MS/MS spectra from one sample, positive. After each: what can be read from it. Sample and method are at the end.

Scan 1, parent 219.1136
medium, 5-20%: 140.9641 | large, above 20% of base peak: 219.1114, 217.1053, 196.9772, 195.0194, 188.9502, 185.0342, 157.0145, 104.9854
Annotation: Best ion formula, uncertain: C12H15N2O2+. This scan alone may not settle the call. RT = 1.6 min

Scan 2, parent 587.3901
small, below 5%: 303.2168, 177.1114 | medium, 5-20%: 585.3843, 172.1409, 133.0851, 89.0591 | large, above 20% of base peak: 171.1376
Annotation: Fragments with one fitting formula: 89.0591 C4H9O2+. Formula candidates: C28H60O10P+ (score 0.16, explains 73%). RT = 5.0 min

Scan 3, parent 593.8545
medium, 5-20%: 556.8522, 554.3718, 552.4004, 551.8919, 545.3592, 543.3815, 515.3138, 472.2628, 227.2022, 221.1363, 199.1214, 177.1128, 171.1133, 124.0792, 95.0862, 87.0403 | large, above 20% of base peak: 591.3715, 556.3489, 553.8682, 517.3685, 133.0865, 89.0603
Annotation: Fragments with one fitting formula: 133.0865 C6H13O3+, 95.0862 C7H11+, 89.0603 C4H9O2+. RT = 5.7 min

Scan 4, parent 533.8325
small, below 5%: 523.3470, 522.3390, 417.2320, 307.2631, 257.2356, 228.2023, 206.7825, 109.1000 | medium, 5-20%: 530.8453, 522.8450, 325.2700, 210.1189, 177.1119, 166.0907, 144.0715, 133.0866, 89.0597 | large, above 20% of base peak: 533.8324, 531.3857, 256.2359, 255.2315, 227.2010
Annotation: Fragments with one fitting formula: 133.0866 C6H13O3+, 89.0597 C4H9O2+. RT = 6.8 min

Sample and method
Organism: Homo sapiens
Acquired on: maXis
Study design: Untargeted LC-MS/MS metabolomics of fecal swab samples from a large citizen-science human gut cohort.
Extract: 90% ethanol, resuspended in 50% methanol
Material: feces
Clinical group: unhealthy (not otherwise specified)
Study: AmericanGut3K dataset
Accession: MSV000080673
